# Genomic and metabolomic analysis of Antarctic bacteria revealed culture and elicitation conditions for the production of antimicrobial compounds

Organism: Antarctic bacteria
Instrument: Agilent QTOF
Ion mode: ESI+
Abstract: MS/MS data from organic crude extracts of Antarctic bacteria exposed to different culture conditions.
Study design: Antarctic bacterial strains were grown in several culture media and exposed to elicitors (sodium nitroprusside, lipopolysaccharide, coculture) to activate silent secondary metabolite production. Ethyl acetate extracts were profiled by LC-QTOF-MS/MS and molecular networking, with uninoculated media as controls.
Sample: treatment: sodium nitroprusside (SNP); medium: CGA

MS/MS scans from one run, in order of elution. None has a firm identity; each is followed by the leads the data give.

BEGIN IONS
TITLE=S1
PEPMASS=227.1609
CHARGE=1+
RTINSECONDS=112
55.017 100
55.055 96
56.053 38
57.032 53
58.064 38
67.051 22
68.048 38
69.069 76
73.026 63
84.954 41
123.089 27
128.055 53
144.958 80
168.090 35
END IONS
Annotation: Low-mass fragments fit 69.069 C5H9+, 57.032 C3H5O+, 55.017 C3H3O+.

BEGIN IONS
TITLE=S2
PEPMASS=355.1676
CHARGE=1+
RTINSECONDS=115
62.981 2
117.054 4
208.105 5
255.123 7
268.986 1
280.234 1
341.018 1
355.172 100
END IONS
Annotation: Ion C16H28NaO7+, likely [M+Na]+ of C16H28O7; structure open. This scan alone may not settle the call. (p = 0.91).
Chance of each structure for C16H28O7 [M+Na]+: CCCCCC(O)CC(=O)OC(C)CC(=O)OC(C)CC(=O)O (in silico): 0.11; none of these: 0.89
Assigned peaks: 117.054 C5H9O3+; 255.123 C13H19O5+; 355.172 C16H28NaO7+ (precursor)

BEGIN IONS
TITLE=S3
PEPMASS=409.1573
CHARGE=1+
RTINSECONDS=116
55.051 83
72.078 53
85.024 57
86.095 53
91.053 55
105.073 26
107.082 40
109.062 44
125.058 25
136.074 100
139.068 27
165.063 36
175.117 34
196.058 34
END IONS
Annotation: Low-mass fragments fit 86.095 C5H12N+.

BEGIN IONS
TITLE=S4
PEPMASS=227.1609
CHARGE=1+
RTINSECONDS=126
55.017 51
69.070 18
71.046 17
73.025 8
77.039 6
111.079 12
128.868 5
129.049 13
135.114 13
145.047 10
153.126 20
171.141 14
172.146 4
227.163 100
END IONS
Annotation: Ion formula C13H23O3+; adduct and structure open. This scan alone may not settle the call. (p = 0.98).
Chance of each structure for C13H22O3 [M+H]+: oxiran-2-ylmethyl dec-2-enoate, CCCCCCCC=CC(=O)OCC1CO1: 0.21; none of these: 0.79
Assigned peaks: 55.017 C3H3O+; 69.070 C5H9+; 77.039 C6H5+; 111.079 C7H11O+; 153.126 C10H17O+ loss of C3H6O2; 227.163 C13H23O3+ (precursor)

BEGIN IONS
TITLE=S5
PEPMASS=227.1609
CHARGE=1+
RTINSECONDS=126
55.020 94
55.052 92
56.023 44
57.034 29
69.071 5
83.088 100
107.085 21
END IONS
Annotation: Ion formula C13H23O3+; adduct and structure open. This scan alone may not settle the call. Much of the strong signal is not assigned to this ion.

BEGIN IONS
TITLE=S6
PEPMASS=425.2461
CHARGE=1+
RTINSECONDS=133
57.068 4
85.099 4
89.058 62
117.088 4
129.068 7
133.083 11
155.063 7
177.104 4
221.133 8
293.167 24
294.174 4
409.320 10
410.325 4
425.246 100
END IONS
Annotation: Low-mass fragments fit 89.058 C4H9O2+, 85.099 C6H13+, 57.068 C4H9+.

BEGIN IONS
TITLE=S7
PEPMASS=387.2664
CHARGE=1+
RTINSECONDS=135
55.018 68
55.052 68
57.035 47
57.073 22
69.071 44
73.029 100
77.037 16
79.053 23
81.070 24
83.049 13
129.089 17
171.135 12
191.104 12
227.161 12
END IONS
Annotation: [M+Na]+ of C19H40O6; best candidate, uncertain: 3,6,9,12,15-Pentaoxatetracosan-1-ol, CCCCCCCCCOCCOCCOCCOCCOCCO. This ion alone may not settle the call. (p = 0.59).
Assigned peaks: 55.018 C3H3O+; 57.035 C3H5O+; 69.071 C5H9+; 73.029 C3H5O2+; 79.053 C6H7+; 81.070 C6H9+; 83.049 C5H7O+; 227.161 C11H24NaO3+

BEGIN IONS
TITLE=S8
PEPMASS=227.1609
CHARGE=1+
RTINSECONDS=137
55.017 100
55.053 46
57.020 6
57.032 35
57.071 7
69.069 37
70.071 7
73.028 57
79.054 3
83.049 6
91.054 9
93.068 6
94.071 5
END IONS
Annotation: Ion C13H23O3+, likely [M+H]+ of C13H22O3; structure open. (p = 0.87).
Chance of each structure for C13H22O3 [M+H]+: 8-ethenoxyoctyl prop-2-enoate, C=COCCCCCCCCOC(=O)C=C: 0.12; none of these: 0.88
Assigned peaks: 55.017 C3H3O+; 55.053 C4H7+; 57.032 C3H5O+; 57.071 C4H9+; 69.069 C5H9+; 73.028 C3H5O2+; 83.049 C5H7O+; 91.054 C7H7+

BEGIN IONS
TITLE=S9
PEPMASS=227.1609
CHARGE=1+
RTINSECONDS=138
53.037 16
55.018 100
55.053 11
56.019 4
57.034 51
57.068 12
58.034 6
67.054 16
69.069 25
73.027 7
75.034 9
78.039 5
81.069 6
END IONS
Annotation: Ion C13H23O3+, likely [M+H]+ of C13H22O3; structure open. (p = 0.88).
Chance of each structure for C13H22O3 [M+H]+: 8-ethenoxyoctyl prop-2-enoate, C=COCCCCCCCCOC(=O)C=C: 0.12; none of these: 0.88
Assigned peaks: 53.037 C4H5+; 55.018 C3H3O+; 55.053 C4H7+; 57.034 C3H5O+; 67.054 C5H7+; 69.069 C5H9+; 73.027 C3H5O2+; 81.069 C6H9+

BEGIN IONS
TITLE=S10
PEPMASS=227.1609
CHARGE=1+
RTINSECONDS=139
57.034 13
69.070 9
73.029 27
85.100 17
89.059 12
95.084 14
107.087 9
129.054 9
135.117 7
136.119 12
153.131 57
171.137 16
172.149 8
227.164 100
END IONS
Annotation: Ion formula C13H23O3+; adduct and structure open. This scan alone may not settle the call. (p = 0.98).
Chance of each structure for C13H22O3 [M+H]+: oxiran-2-ylmethyl dec-2-enoate, CCCCCCCC=CC(=O)OCC1CO1: 0.21; none of these: 0.79
Assigned peaks: 57.034 C3H5O+; 69.070 C5H9+; 73.029 C3H5O2+; 85.100 C6H13+; 95.084 C7H11+; 129.054 C6H9O3+ loss of C7H14; 135.117 C10H15+ loss of C3H8O3; 171.137 C10H19O2+ loss of C3H4O; 227.164 C13H23O3+ (precursor)

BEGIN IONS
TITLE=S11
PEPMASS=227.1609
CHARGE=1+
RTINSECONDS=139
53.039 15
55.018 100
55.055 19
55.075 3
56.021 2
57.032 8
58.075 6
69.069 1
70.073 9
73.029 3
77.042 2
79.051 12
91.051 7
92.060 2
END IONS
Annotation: Ion C13H23O3+, likely [M+H]+ of C13H22O3; structure open. (p = 0.90).
Chance of each structure for C13H22O3 [M+H]+: 8-ethenoxyoctyl prop-2-enoate, C=COCCCCCCCCOC(=O)C=C: 0.12; none of these: 0.88
Assigned peaks: 53.039 C4H5+; 55.018 C3H3O+; 55.055 C4H7+; 57.032 C3H5O+

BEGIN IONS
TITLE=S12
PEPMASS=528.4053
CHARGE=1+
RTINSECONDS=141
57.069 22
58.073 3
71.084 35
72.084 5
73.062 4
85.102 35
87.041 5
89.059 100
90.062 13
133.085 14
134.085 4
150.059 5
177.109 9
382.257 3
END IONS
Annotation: Tentatively CCCCCCCCCCOCCOCCOCCOCCOCCOCCOCCOCCO or a related isomer (C26H54O9, [M+NH4]+). (p = 0.69).
Chance of each structure for C26H54O9 [M+NH4]+: CCCCCCCCCCOCCOCCOCCOCCOCCOCCOCCOCCO: 0.69; none of these: 0.31
Assigned peaks: 57.069 C4H9+; 71.084 C5H11+; 85.102 C6H13+; 89.059 C4H9O2+; 133.085 C6H13O3+

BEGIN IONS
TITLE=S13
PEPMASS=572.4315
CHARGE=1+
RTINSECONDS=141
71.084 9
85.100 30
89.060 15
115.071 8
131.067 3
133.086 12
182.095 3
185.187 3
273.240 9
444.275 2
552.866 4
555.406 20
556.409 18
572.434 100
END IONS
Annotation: Ion formula probably C28H62NO10+. Class: Organooxygen compounds. (p = 0.82).
Assigned peaks: 71.084 C5H11+; 85.100 C6H13+; 89.060 C4H9O2+; 133.086 C6H13O3+; 182.095 C13H12N+; 273.240 C16H33O3+; 444.275 C19H42NO10+; 555.406 C28H59O10+ loss of NH3; 556.409 C27H58NO10+ loss of CH4; 572.434 C28H62NO10+ (precursor)

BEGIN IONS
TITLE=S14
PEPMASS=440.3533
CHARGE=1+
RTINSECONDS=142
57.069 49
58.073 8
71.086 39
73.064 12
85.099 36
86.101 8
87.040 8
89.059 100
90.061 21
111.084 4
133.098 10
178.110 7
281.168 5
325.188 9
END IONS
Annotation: Tentatively CCCCCCCCCCOCCOCCOCCOCCOCCOCCO or a related isomer (C22H46O7, [M+NH4]+). Class: Organooxygen compounds. (p = 0.52).
Chance of each structure for C22H46O7 [M+NH4]+: CCCCCCCCCCOCCOCCOCCOCCOCCOCCO: 0.52; CC(C)CCCCCCCOCCOCCOCCOCCOCCOCCO: 0.05; none of these: 0.43
Assigned peaks: 57.069 C4H9+; 71.086 C5H11+; 73.064 C4H9O+; 85.099 C6H13+; 89.059 C4H9O2+

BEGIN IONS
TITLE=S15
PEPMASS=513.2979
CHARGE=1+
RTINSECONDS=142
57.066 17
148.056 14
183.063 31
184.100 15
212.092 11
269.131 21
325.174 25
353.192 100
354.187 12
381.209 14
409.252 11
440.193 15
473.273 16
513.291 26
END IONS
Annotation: Ion formula probably C25H46NaO9+. This scan alone may not settle the call. (p = 0.68).
Chance of each structure for C25H46O9 [M+Na]+: CCCCCCCC(CC(=O)O)OC(=O)CC(CCCCCC)OC1OC(C)C(O)C(O)C1O: 0.15; none of these: 0.85
Assigned peaks: 353.192 C17H30NaO6+; 381.209 C17H33O9+; 409.252 C21H38NaO6+

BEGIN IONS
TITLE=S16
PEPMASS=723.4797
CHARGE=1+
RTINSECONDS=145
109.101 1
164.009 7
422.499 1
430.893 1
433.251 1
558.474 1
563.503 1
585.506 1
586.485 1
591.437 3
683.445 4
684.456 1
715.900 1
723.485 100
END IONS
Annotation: Ion formula probably C35H72NaO13+. This ion alone may not settle the call.

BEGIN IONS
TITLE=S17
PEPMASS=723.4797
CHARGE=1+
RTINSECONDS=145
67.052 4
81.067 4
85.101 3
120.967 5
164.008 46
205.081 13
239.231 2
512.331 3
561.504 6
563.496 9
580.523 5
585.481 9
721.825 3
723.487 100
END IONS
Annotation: Ion C35H72NaO13+, likely [M+Na]+ of C35H72O13; structure open. Class: Organooxygen compounds. This ion alone may not settle the call. (p = 0.87).
Assigned peaks: 85.101 C6H13+; 561.504 C33H69O6+; 723.487 C35H72NaO13+ (precursor)

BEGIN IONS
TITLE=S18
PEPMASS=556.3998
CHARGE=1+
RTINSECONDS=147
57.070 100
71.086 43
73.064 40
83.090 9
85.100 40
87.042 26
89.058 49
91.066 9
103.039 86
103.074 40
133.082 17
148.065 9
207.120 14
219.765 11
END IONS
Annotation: Likely CCCCCCCCCCCOCCOCCOCCOCCOCCOCCOCCOCC(=O)O or a close isomer (C27H54O10, [M+NH4]+). Class: Carboxylic acids and derivatives. (p = 0.72).
Chance of each structure for C27H54O10 [M+NH4]+: CCCCCCCCCCCOCCOCCOCCOCCOCCOCCOCCOCC(=O)O: 0.72; none of these: 0.28
Assigned peaks: 57.070 C4H9+; 71.086 C5H11+; 73.064 C4H9O+; 85.100 C6H13+; 89.058 C4H9O2+; 103.039 C4H7O3+; 103.074 C5H11O2+; 207.120 C9H19O5+

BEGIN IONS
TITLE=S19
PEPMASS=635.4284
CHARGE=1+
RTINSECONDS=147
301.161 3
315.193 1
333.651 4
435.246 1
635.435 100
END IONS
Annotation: Ion formula probably C31H64NaO11+. This ion alone may not settle the call.

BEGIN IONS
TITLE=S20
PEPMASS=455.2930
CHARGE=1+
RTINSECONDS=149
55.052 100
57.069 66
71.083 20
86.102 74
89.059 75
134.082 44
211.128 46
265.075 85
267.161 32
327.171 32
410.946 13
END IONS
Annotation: Low-mass fragments fit 89.059 C4H9O2+, 57.069 C4H9+.

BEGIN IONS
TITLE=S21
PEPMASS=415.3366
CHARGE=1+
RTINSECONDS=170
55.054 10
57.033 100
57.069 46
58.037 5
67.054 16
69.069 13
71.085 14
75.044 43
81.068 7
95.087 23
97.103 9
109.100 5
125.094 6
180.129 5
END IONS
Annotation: Ion C24H47O5+, likely [M+H]+ of C24H46O5; structure open. (p = 0.78).
Chance of each structure for C24H48O6 [M+H-H2O]+: 3-(2,3-Dihydroxypropoxy)-2-hydroxypropyl stearate, CCCCCCCCCCCCCCCCCC(=O)OCC(O)COCC(O)CO: 0.11; [2-(2,3-dihydroxypropoxy)-3-hydroxypropyl] octadecanoate, CCCCCCCCCCCCCCCCCC(=O)OCC(CO)OCC(O)CO: 0.03; none of these: 0.86
Assigned peaks: 55.054 C4H7+; 57.033 C3H5O+; 57.069 C4H9+; 67.054 C5H7+; 69.069 C5H9+; 71.085 C5H11+; 75.044 C3H7O2+; 95.087 C7H11+; 109.100 C8H13+

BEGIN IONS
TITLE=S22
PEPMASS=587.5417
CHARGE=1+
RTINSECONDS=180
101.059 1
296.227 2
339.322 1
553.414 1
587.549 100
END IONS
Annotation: Ion formula C36H72N2NaO2+; adduct and structure open. This ion alone may not settle the call.

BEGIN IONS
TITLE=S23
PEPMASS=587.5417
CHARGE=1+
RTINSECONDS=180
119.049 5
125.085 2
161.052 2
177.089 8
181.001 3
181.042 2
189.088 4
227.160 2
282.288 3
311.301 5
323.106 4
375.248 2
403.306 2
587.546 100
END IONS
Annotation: Ion formula probably C36H72N2NaO2+. This ion alone may not settle the call.

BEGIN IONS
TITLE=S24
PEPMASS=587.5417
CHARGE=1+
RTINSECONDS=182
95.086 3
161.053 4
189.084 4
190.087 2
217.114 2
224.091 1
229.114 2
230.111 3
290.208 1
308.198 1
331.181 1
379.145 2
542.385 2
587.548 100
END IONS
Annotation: Ion formula C36H72N2NaO2+; adduct and structure open. This ion alone may not settle the call.

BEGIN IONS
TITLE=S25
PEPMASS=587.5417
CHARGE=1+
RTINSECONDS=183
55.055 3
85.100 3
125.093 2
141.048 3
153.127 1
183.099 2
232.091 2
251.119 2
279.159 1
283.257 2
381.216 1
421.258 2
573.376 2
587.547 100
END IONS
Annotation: Ion formula probably C36H72N2NaO2+. This ion alone may not settle the call.

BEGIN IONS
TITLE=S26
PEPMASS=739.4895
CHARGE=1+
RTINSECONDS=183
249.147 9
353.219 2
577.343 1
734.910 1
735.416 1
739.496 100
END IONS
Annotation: Formula candidates: C41H72O9P+, score 0.14.

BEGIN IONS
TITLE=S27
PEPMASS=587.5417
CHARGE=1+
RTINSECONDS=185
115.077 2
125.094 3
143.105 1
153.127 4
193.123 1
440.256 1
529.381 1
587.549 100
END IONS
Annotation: Ion C36H72N2NaO2+, likely [M+Na]+ of C36H72N2O2; structure open. This ion alone may not settle the call. (p = 0.76).
Assigned peaks: 143.105 C8H15O2+; 153.127 C10H17O+; 193.123 C12H17O2+; 587.549 C36H72N2NaO2+ (precursor)

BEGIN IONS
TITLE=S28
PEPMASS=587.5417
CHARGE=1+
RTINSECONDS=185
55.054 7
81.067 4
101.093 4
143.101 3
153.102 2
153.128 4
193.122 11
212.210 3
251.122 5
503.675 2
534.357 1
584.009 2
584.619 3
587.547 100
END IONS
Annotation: Ion C36H72N2NaO2+, likely [M+Na]+ of C36H72N2O2; structure open. This ion alone may not settle the call. (p = 0.84).
Assigned peaks: 55.054 C4H7+; 153.102 C8H13N2O+; 153.128 C10H17O+; 193.122 C12H17O2+; 587.547 C36H72N2NaO2+ (precursor)

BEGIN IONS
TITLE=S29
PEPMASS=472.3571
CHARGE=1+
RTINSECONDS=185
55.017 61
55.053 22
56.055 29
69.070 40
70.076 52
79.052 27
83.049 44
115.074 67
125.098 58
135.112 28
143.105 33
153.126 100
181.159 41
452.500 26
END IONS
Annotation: Low-mass fragments fit 69.070 C5H9+, 55.053 C4H7+, 55.017 C3H3O+.
